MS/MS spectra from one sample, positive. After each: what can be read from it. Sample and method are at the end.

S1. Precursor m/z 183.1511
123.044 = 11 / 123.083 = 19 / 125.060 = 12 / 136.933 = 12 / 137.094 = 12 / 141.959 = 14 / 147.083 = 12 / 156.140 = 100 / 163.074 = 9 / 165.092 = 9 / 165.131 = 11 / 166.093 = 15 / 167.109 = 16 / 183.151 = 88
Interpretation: Neutral losses: HCN to 156.140. Likely formula C10H18N2O ([M+H]+, ion C10H19N2O+). A better scan would help confirm this. Estimated probability 0.92. RT = 189 s

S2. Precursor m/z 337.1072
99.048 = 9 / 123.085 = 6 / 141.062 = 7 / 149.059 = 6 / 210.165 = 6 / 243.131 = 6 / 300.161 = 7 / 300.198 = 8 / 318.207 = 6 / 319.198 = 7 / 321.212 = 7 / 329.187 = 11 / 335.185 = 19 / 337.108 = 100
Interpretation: Tentative composition C18H18NaO5+. A better scan would help confirm this. RT = 189 s

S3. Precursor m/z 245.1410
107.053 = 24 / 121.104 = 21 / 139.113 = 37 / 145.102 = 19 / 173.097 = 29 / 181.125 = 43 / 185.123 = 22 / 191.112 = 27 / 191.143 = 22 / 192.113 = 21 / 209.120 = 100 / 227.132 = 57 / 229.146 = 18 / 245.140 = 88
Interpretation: Neutral losses: H2O to 227.132, 2 H2O to 209.120, CH2O2 + H2O to 181.125. Tentative composition C12H21O5+. RT = 189 s

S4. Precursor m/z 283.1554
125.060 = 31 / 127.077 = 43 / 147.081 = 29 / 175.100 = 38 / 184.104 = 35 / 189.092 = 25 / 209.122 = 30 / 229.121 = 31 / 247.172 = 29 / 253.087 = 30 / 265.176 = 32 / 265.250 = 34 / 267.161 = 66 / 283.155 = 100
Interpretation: Tentative composition C15H23O5+. RT = 189 s

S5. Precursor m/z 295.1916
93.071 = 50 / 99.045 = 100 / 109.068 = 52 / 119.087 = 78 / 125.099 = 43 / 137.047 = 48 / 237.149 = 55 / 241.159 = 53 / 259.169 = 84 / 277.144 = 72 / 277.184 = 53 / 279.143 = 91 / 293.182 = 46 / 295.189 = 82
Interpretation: Neutral losses: 2 H2O to 259.169, 3 H2O to 241.159. By mass alone: 125.099 C8H13O+. No formula scored well. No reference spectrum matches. RT = 190 s

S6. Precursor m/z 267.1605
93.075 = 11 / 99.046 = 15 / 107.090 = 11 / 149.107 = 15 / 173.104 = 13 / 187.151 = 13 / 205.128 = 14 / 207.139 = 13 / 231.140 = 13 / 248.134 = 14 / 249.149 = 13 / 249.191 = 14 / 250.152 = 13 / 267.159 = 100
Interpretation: Neutral losses: H2O to 249.149, 2 H2O to 231.140, C2H4O2 to 207.139. The ion is C15H23O4+. RT = 194 s

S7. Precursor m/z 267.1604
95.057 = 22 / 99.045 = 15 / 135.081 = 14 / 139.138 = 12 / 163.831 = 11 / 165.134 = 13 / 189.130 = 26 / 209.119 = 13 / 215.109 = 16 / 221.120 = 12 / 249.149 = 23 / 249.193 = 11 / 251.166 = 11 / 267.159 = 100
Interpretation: Neutral losses: H2O to 249.149, C2H6O to 221.120. Tentatively CC1=COC2OC3(C)CCC4C(C)CCC1C24OO3 (C15H22O4, [M+H]+). RT = 202 s

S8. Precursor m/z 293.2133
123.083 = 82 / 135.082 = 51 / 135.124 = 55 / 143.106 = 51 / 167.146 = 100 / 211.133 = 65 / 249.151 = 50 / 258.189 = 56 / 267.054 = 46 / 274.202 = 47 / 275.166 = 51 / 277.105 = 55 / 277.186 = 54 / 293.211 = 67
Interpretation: Tentative composition C18H29O3+. Much of the strong signal is not assigned to this ion. RT = 202 s

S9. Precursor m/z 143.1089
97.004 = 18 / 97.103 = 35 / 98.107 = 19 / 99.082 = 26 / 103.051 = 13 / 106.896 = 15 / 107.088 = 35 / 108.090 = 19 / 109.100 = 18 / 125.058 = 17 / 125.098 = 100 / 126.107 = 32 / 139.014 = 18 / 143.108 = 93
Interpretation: Neutral losses: H2O to 125.098, 2 H2O to 107.088, CH2O2 to 97.103. Likely formula C8H14O2 ([M+H]+, ion C8H15O2+). Estimated probability 0.73. RT = 202 s.
Chance of each structure for C8H14O2 [M+H]+: CCCC1CCCC(=O)O1, p=11%; 3,4-diethyloxolan-2-one, CCC1COC(=O)C1CC, p=3%; not listed, p=86%

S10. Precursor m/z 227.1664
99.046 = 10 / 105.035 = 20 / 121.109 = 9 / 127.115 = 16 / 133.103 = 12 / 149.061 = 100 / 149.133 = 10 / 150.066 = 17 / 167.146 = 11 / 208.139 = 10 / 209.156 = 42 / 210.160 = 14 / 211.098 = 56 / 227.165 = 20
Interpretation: Neutral losses: H2O to 209.156, C2H4O2 to 167.146. Tentative composition C13H23O3+. Much of the strong signal is not assigned to this ion. RT = 205 s

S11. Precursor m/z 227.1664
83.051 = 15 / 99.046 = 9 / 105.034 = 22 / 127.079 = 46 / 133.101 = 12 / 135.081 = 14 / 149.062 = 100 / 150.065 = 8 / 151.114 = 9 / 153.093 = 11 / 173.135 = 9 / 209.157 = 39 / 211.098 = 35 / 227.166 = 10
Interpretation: Neutral losses: H2O to 209.157. Likely formula C13H22O3 ([M+H]+, ion C13H23O3+). Much of the strong signal is not assigned to this ion. RT = 206 s

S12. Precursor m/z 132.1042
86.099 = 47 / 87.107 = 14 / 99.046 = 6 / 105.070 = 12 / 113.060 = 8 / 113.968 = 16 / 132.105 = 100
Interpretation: Neutral losses: CH2O2 to 86.099. The ion is C6H14NO2+. A better scan would help confirm this. RT = 208 s

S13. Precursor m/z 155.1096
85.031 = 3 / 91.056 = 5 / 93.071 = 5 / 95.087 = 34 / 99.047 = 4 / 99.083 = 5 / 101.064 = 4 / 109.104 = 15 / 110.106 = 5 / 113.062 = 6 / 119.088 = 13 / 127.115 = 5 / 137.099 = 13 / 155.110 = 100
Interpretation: Neutral losses: H2O to 137.099, 2 H2O to 119.088, CH2O2 to 109.104, C2H4O2 to 95.087. Likely formula C9H14O2 ([M+H]+, ion C9H15O2+). Estimated probability 0.90. RT = 210 s.
Chance of each structure for C9H14O2 [M+H]+: 5-pent-1-enyloxolan-2-one, CCCC=CC1CCC(=O)O1, p=14%; 5-(3-methylbut-1-enyl)oxolan-2-one, CC(C)C=CC1CCC(=O)O1, p=4%; not listed, p=82%

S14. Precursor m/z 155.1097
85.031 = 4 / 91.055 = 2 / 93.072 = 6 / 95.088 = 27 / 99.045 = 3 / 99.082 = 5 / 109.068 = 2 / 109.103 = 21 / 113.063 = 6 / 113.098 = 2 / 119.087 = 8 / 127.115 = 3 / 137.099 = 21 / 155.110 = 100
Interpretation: Neutral losses: H2O to 137.099, 2 H2O to 119.087, CH2O2 to 109.103, C2H4O2 to 95.088. Likely formula C9H14O2 ([M+H]+, ion C9H15O2+). Estimated probability 0.90. RT = 211 s.
Chance of each structure for C9H14O2 [M+H]+: 5-pent-1-enyloxolan-2-one, CCCC=CC1CCC(=O)O1, p=14%; 5-(3-methylbut-1-enyl)oxolan-2-one, CC(C)C=CC1CCC(=O)O1, p=4%; not listed, p=82%

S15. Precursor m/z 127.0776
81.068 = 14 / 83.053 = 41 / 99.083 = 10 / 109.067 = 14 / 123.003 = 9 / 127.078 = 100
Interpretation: Neutral losses: H2O to 109.067, CO to 99.083. The ion is C7H11O2+. A better scan would help confirm this. RT = 212 s

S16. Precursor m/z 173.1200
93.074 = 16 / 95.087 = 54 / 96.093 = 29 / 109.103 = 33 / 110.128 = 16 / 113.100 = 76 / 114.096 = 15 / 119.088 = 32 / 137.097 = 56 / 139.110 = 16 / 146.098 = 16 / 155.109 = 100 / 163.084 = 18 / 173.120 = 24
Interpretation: Neutral losses: H2O to 155.109, 3 H2O to 119.088, CH2O2 + H2O to 109.103. Likely formula C9H16O3 ([M+H]+, ion C9H17O3+). RT = 213 s

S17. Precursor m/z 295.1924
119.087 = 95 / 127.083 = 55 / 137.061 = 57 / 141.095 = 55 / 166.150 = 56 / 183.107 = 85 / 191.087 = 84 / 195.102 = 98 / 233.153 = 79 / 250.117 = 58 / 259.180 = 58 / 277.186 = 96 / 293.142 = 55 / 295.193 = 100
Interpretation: Tentative composition C17H27O4+. RT = 214 s

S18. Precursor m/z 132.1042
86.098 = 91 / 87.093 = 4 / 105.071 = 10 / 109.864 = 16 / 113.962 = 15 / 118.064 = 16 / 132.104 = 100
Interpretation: Neutral losses: CH2O2 to 86.098. [M+H]+ of C6H13NO2; a weak lead is Leucine, CC(C)CC(N)C(=O)O or something close to it. Likely class: Carboxylic acids and derivatives. A better scan would help confirm this. Estimated probability 0.54. RT = 216 s.
Chance of each structure for C6H13NO2 [M+H]+: Leucine, CC(C)CC(N)C(=O)O, p=54%; Isoleucine, CCC(C)C(N)C(=O)O, p=6%; not listed, p=40%

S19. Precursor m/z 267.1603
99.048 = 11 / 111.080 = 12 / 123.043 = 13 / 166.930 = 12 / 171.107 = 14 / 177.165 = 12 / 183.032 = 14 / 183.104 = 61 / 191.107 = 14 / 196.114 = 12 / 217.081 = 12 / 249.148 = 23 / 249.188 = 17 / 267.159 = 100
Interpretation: Tentative composition C15H23O4+. RT = 222 s

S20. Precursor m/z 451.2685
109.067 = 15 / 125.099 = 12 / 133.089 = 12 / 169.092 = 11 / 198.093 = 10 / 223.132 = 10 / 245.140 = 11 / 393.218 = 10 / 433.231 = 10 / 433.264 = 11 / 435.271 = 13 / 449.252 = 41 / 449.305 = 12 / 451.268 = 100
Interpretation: Tentative composition C23H40NaO7+. This spectrum alone may not be enough to confirm it. RT = 223 s

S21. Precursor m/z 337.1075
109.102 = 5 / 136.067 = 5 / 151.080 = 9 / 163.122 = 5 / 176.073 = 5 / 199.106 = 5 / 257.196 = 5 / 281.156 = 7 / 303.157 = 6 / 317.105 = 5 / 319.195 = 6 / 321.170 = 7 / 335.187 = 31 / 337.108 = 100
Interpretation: The ion is C18H18NaO5+. Another ion of the same compound would help confirm this. RT = 225 s

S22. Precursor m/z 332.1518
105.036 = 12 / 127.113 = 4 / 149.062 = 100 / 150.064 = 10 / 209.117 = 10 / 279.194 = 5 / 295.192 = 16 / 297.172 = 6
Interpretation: Tentative composition C18H22NO5+. Estimated probability 0.57. RT = 225 s

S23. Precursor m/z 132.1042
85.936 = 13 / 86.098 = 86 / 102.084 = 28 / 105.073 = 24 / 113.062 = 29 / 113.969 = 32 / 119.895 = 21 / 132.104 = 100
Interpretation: Neutral losses: CH2O2 to 86.098. The ion is C6H14NO2+. A better scan would help confirm this. RT = 228 s

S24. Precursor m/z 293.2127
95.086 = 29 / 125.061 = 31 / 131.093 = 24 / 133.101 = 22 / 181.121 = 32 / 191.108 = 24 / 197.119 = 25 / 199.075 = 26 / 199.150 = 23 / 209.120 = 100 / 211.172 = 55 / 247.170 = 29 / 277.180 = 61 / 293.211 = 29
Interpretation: Neutral losses: C2H6O to 247.170. Tentative composition C18H29O3+. Estimated probability 0.81. RT = 229 s

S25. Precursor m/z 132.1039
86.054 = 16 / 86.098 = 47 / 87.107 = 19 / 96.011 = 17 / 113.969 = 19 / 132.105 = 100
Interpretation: Neutral losses: CH2O2 to 86.098. The ion is C6H14NO2+. A better scan would help confirm this. RT = 229 s

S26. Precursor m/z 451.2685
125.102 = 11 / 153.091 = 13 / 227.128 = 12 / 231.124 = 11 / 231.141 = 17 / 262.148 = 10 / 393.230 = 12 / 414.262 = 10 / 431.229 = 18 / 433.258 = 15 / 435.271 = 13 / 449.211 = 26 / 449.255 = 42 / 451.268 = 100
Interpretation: Neutral losses: H2O to 433.258. Tentative composition C23H40NaO7+. This spectrum alone may not be enough to confirm it. RT = 231 s

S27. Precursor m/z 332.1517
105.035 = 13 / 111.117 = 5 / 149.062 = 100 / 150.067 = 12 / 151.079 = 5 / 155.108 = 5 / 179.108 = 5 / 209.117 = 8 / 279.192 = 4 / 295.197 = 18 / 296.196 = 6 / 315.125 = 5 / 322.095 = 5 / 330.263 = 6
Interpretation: Tentative composition C18H22NO5+. Estimated probability 0.81. RT = 231 s

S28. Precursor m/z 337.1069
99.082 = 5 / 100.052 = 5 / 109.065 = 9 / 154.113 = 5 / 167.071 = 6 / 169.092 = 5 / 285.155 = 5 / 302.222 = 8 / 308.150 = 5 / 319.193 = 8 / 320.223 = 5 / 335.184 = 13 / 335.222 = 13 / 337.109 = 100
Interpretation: Tentative composition C18H18NaO5+. Another ion of the same compound would help confirm this. RT = 234 s

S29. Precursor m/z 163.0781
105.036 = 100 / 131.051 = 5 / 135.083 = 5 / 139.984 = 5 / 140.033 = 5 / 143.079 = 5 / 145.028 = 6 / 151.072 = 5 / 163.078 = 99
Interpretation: Tentative composition C10H11O2+. A better scan would help confirm this. Estimated probability 0.67. RT = 237 s.
Chance of each structure: Allyl benzoate, C=CCOC(=O)c1ccccc1 as [M+H]+, p=24%; Benzoylacetone, CC(=O)CC(=O)c1ccccc1 as [M+H]+, p=7%; 3-hydroxypropyl benzoate, O=C(OCCCO)c1ccccc1 as [M+H-H2O]+, p=4%; not listed, p=65%

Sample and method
Species: Homo sapiens
Instrument: maXis
Preparation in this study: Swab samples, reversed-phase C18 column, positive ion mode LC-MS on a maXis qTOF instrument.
Material: swab, mouth
Method: C18 column, positive mode, maXis
Study: Surferbiome Morocco
Keywords: surferbiome, americangut
